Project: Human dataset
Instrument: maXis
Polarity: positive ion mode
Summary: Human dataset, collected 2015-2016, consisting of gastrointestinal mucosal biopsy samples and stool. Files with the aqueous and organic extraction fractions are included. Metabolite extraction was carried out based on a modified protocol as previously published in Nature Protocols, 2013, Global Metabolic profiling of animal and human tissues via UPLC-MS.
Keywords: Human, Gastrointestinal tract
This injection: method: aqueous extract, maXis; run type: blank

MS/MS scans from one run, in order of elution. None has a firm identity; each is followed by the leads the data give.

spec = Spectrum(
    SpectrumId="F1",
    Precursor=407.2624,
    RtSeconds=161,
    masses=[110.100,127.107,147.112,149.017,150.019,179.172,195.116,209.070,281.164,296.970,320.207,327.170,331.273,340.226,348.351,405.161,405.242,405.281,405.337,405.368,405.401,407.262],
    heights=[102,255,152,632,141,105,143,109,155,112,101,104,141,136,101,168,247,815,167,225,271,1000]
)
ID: Fragments with one fitting formula: 147.112 C6H15N2O2+.

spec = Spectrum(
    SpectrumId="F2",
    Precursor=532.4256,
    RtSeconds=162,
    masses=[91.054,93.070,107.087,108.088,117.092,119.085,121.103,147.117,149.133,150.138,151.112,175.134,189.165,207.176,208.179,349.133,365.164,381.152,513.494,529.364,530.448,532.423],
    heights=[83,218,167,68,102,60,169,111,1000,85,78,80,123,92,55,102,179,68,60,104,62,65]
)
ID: Fragments with one fitting formula: 149.133 C11H17+, 147.117 C11H15+, 119.085 C9H11+, 117.092 C6H13O2+, 107.087 C8H11+, 93.070 C7H9+, 91.054 C7H7+.

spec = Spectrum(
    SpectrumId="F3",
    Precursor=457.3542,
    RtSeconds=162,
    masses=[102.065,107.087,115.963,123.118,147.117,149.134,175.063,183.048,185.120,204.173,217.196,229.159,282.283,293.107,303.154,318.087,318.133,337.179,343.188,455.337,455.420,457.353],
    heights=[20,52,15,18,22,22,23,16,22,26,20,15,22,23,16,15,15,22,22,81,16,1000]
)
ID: Fragments with one fitting formula: 147.117 C11H15+, 102.065 C3H8N3O+.

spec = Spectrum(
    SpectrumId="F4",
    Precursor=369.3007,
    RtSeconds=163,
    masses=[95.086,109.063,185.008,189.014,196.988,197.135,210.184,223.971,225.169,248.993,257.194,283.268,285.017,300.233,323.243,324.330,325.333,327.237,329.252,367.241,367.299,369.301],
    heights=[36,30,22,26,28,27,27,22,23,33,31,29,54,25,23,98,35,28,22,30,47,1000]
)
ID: Fragments with one fitting formula: 95.086 C7H11+.

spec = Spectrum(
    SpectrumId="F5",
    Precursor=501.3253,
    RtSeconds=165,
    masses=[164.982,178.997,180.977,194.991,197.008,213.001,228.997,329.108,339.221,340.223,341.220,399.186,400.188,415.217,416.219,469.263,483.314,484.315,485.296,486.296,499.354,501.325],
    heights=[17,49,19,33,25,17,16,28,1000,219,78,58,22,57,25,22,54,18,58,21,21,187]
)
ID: Formula candidates: C24H45N4O7+ (score 0.10, explains 67%).

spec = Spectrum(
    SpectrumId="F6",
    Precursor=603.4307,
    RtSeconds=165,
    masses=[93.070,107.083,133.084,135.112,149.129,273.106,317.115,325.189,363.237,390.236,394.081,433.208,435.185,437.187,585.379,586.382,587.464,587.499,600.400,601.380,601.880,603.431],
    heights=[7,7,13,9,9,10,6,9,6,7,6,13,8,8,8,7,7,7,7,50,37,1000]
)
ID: Fragments with one fitting formula: 93.070 C7H9+.

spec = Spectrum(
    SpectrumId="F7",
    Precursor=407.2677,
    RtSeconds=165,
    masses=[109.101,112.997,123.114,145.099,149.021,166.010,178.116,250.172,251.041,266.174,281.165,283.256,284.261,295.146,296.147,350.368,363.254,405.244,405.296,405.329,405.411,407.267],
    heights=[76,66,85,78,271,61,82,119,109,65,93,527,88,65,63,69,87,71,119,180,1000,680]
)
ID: Fragments with one fitting formula: 109.101 C8H13+.

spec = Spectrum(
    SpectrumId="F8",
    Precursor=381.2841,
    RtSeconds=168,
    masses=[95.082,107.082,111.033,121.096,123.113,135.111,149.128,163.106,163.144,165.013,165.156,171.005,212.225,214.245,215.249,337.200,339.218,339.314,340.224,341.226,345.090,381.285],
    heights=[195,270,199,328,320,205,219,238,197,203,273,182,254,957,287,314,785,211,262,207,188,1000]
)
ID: Fragments with one fitting formula: 163.106 C6H15N2O3+, 121.096 C4H13N2O2+.

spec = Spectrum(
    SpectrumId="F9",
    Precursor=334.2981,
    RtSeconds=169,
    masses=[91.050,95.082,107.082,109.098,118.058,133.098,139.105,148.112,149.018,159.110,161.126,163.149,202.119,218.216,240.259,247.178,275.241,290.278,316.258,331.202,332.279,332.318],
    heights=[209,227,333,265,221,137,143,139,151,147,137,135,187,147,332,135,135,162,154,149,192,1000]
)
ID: No annotation.

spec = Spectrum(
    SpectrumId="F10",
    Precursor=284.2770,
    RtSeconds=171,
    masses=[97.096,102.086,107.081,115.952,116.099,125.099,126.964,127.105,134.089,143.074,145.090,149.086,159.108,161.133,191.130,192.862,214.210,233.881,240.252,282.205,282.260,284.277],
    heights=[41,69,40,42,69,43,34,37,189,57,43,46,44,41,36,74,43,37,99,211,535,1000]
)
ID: No annotation.

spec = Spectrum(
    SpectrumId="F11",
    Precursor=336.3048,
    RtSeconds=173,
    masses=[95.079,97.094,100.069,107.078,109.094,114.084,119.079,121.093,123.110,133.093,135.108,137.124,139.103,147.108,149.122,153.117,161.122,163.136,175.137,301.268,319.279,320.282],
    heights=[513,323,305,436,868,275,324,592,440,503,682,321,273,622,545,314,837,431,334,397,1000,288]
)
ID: Neutral losses: NH3 to 319.279, H2O + NH3 to 301.268.

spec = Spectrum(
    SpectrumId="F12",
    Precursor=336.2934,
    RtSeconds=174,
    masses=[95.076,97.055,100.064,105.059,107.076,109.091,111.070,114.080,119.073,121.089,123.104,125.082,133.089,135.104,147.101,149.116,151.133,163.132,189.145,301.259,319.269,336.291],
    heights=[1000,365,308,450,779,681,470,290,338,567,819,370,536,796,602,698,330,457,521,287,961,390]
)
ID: Unassigned.

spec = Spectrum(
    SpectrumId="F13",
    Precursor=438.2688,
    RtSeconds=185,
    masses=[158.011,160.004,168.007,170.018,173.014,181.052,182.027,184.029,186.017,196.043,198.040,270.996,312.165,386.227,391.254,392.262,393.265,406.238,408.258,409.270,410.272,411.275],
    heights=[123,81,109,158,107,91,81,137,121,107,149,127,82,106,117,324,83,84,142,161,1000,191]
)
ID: Neutral losses: CO to 410.272, CH2O to 408.258, CH2O2 to 392.262.

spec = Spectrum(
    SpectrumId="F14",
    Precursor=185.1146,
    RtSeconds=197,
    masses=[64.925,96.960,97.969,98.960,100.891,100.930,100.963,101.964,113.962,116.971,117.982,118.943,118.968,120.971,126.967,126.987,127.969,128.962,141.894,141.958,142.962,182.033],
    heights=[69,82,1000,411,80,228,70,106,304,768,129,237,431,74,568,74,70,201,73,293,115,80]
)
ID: Not annotated.

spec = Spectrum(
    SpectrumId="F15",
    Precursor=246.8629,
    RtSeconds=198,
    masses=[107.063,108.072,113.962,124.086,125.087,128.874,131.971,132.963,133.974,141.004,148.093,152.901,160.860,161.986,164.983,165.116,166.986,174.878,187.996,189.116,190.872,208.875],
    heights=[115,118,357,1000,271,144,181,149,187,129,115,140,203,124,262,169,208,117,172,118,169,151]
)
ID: Tentative composition C4HBrKO5+. Much of the strong signal is not assigned to this ion.

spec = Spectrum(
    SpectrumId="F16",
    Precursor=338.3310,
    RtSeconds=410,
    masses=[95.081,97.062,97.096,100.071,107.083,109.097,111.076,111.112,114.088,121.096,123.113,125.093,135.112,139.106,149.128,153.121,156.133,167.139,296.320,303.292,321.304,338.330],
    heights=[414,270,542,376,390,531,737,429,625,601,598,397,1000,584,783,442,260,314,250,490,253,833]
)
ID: Neutral losses: NH3 to 321.304, C2H2O to 296.320. Fragments with one fitting formula: 135.112 C5H15N2O2+, 121.096 C4H13N2O2+.

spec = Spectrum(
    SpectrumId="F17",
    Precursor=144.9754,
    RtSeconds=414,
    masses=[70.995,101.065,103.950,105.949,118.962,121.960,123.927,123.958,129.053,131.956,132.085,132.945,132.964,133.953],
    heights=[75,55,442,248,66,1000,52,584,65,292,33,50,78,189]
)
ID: Reads as inorganic or metal-containing ion.

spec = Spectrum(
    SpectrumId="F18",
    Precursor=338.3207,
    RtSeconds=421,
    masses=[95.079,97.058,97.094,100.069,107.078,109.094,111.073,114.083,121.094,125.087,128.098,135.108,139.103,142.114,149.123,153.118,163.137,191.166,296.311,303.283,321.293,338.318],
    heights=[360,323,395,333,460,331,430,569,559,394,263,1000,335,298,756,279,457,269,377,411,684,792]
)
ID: Neutral losses: NH3 to 321.293, H2O + NH3 to 303.283, C2H2O to 296.311.

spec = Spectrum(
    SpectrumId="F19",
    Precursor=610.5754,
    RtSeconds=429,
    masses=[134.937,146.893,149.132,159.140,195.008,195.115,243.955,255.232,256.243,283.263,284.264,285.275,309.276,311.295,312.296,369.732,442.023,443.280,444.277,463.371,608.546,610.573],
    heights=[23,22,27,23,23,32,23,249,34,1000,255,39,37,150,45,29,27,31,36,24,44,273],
    annotation=["","","","","","","","C16H31O2+","","C18H35O2+","","","","C20H39O2+","","","","","","","","C38H76NO4+ (precursor)"]
)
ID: Tentative composition C38H76NO4+.
Structure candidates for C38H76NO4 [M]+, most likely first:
bis(2-hexadecanoyloxyethyl)-dimethylazanium, CCCCCCCCCCCCCCCC(=O)OCC[N+](C)(C)CCOC(=O)CCCCCCCCCCCCCCC (0.36)
none of these (0.64)

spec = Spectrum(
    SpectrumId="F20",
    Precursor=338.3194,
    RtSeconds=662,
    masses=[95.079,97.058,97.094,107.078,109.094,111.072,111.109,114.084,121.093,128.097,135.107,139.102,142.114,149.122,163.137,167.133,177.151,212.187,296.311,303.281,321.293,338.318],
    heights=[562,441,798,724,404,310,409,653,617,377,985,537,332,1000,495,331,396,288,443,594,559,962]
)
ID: Neutral losses: NH3 to 321.293, H2O + NH3 to 303.281, C2H2O to 296.311.

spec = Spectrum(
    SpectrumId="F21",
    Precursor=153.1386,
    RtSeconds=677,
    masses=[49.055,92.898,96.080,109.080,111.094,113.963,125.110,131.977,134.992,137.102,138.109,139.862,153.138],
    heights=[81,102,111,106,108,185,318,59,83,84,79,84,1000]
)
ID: The ion is C9H17N2+.

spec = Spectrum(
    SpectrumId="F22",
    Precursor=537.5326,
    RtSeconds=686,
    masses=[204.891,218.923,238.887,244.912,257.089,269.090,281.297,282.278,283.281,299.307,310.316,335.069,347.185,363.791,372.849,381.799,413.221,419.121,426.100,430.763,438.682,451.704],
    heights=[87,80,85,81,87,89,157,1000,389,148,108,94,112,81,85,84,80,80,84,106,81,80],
    annotation=["","","","","","","","C18H36NO+","","C18H39N2O+","","","","","","","","","","","",""]
)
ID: Tentative composition C34H69N2O2+.
Structure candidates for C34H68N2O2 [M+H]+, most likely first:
N-[2-(hexadecanoylamino)ethyl]hexadecanamide, CCCCCCCCCCCCCCCC(=O)NCCNC(=O)CCCCCCCCCCCCCCC (0.20)
2-hexyl-N-[2-(2-hexyldecanoylamino)ethyl]decanamide, CCCCCCCCC(CCCCCC)C(=O)NCCNC(=O)C(CCCCCC)CCCCCCCC (0.06)
none of these (0.74)
